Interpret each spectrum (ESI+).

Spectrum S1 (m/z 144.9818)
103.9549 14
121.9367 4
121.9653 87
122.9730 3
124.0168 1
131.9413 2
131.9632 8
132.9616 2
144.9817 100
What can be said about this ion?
Likely inorganic or metal-containing ion. Retention 447 s.

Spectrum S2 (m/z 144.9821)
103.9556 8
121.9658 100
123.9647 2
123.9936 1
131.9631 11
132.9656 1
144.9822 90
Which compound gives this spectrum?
Best ion formula, uncertain: C5H2N2NaS+. A better scan would help confirm this. Some main peaks are unassigned, so the spectrum may be mixed. Retention 464 s.

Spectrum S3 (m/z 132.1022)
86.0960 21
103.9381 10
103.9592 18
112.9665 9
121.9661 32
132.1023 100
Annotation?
Ion C6H14NO2+, likely [M+H]+ of C6H13NO2; structure open. Retention 434 s.

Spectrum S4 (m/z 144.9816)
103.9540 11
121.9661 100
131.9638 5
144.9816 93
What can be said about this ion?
Likely inorganic or metal-containing ion. Retention 476 s.

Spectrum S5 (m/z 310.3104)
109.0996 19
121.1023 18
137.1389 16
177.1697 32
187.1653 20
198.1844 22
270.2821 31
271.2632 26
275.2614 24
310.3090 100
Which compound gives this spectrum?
The ion is C20H40NO+. A better scan would help confirm this. Retention 474 s.

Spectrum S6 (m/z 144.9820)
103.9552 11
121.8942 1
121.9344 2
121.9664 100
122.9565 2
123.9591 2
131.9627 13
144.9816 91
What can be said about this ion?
Reads as chromium adduct ion (CrC2H7NO3+). Retention 468 s.

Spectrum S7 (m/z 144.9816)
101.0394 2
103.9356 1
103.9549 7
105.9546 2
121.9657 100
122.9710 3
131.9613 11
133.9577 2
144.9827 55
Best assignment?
Likely inorganic or metal-containing ion. Retention 445 s.

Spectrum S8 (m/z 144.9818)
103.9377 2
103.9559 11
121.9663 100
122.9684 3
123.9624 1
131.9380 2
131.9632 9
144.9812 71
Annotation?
Likely inorganic or metal-containing ion. Retention 478 s.

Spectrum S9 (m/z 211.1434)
123.1150 10 C9H15+ (C2H4N2O2 lost)
184.0108 5
211.1430 100 precursor
Identity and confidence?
Ion C11H19N2O2+, likely [M+H]+ of C11H18N2O2; structure open. A better scan would help confirm this. Retention 453 s.

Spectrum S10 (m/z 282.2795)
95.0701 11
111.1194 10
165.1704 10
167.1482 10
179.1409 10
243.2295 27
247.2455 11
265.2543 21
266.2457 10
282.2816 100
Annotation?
The ion is C18H36NO+. A better scan would help confirm this. Retention 438 s.

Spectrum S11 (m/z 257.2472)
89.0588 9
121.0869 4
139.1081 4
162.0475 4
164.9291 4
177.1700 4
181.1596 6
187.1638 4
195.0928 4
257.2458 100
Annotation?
Best ion formula, uncertain: C16H33O2+. Retention 461 s.

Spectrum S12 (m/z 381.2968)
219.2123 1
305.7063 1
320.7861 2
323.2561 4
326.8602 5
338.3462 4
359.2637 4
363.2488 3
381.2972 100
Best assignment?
The ion is C21H42NaO4+. This ion alone may not settle the call. Retention 465 s.

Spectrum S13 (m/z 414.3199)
102.0514 27
130.0494 100 C5H8NO3+
133.0781 20
148.0585 61 C5H10NO4+
164.9357 18
267.2614 17
267.2814 14
396.2948 27
412.2526 16
414.3191 93 precursor
What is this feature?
[M+H]+ of C23H43NO5; probably Glu-C18:0, CCCCCCCCCCCCCCCCCC(=O)NC(CCC(=O)O)C(=O)O or a near isomer. Likely class: Carboxylic acids and derivatives. Retention 425 s.
Chance of each structure for C23H43NO5 [M+H]+: Glu-C18:0, CCCCCCCCCCCCCCCCCC(=O)NC(CCC(=O)O)C(=O)O 0.38; not listed 0.62

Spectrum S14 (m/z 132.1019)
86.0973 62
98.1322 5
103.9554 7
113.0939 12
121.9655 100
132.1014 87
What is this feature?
Ion C6H14NO2+, likely [M+H]+ of C6H13NO2; structure open. Retention 438 s.

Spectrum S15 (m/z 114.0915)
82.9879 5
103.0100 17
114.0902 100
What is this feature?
Best ion formula, uncertain: C6H12NO+. This ion alone may not settle the call. Retention 447 s.

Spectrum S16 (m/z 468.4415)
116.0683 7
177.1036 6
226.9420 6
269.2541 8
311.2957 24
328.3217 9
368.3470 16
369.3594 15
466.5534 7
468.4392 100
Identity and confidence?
Best ion formula, uncertain: C29H58NO3+. A better scan would help confirm this. Retention 443 s.

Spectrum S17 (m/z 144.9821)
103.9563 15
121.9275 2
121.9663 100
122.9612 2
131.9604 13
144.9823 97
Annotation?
Reads as chromium adduct ion (CrC2H7NO3+). Retention 469 s.

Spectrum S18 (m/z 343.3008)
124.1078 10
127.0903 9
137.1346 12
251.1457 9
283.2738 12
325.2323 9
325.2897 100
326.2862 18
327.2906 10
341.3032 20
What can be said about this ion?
Precursor loses H2O to 325.2897. Tentative formulas, best first: C24H39O+ (score 0.32, explains 24%). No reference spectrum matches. Retention 475 s.

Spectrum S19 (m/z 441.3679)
112.0761 32 C6H10NO+
113.0806 11
129.1017 20 C6H13N2O+
175.0379 8
175.1068 46 C7H15N2O3+
382.3263 9
405.3198 7
423.3411 15
423.3868 15
441.3624 100
Which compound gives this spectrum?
[M+H]+ of C25H48N2O4; a weak lead is 6-(dodecanoylamino)-2-(heptanoylamino)hexanoic acid, CCCCCCCCCCCC(=O)NCCCCC(NC(=O)CCCCCC)C(=O)O or something close to it. Likely class: Carboxylic acids and derivatives. A better scan would help confirm this. Retention 424 s.

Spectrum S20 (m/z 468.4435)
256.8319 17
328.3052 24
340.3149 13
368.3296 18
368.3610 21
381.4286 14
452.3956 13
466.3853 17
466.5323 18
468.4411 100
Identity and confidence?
Best ion formula, uncertain: C29H58NO3+. A better scan would help confirm this. Retention 446 s.

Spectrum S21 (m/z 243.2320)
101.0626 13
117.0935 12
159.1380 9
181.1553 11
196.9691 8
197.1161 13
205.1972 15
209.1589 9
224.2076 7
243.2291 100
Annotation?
Best ion formula, uncertain: C15H31O2+. A better scan would help confirm this. Retention 441 s.

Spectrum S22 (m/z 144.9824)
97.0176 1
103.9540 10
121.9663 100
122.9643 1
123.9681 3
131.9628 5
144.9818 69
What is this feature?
Best ion formula, uncertain: C5H2N2NaS+. A better scan would help confirm this. Some main peaks are unassigned, so the spectrum may be mixed. Retention 433 s.

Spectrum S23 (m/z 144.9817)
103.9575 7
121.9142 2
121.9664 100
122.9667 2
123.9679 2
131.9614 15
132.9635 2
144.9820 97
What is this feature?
Likely inorganic or metal-containing ion. Retention 481 s.

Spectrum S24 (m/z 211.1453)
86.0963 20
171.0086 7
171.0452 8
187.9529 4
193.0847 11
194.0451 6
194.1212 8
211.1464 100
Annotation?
Best ion formula, uncertain: C11H19N2O2+. A better scan would help confirm this. Retention 457 s.

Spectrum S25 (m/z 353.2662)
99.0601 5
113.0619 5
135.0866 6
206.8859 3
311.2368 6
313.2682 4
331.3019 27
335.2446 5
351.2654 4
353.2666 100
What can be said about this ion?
The ion is C19H38NaO4+. This ion alone may not settle the call. Retention 432 s.

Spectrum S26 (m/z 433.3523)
131.0667 23
188.1695 8
244.8805 8
268.2643 9
341.2330 9
341.2977 29
342.3135 33
415.3005 17
415.3428 100 C24H47O5+ (H2O lost)
416.3453 20
Identity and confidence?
[M+H]+ of C24H48O6; a weak lead is 3-(2,3-Dihydroxypropoxy)-2-hydroxypropyl stearate, CCCCCCCCCCCCCCCCCC(=O)OCC(O)COCC(O)CO or something close to it. A better scan would help confirm this. Retention 452 s.
Chance of each structure for C24H48O6 [M+H]+: 3-(2,3-Dihydroxypropoxy)-2-hydroxypropyl stearate, CCCCCCCCCCCCCCCCCC(=O)OCC(O)COCC(O)CO 0.55; not listed 0.45

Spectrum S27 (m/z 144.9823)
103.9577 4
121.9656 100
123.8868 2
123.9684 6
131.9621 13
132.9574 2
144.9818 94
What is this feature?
Best ion formula, uncertain: C5H2N2NaS+. A better scan would help confirm this. Some main peaks are unassigned, so the spectrum may be mixed. Retention 431 s.

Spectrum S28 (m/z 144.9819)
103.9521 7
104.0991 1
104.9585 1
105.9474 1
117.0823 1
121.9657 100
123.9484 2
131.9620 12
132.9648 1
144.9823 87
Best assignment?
Likely inorganic or metal-containing ion. Retention 467 s.

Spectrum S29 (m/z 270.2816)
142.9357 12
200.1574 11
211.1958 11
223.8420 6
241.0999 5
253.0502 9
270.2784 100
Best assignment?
Best ion formula, uncertain: C17H36NO+. A better scan would help confirm this. Retention 442 s.

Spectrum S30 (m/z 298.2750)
89.0445 8
95.0788 21
96.0895 7
103.0649 17
163.1541 10
239.2368 59 C16H31O+ (C2H5NO lost)
257.2463 100 C16H33O2+ (C2H3N lost)
258.2525 13
275.2510 15
275.2718 11
What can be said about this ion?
Best ion formula, uncertain: C18H36NO2+. Retention 458 s.

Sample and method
Organism: Staphylococcus epidermidis
Acquired on: maXis
Study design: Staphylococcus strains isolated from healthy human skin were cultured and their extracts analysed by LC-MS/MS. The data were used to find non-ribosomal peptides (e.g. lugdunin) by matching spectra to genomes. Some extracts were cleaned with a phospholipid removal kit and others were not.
Setting: healthy human skin isolate
Material: bacterial culture supernatant extract
Extract: methanol
Medium: Tryptic Soy Broth
Data set: Staphylococcus healthy skin isolates
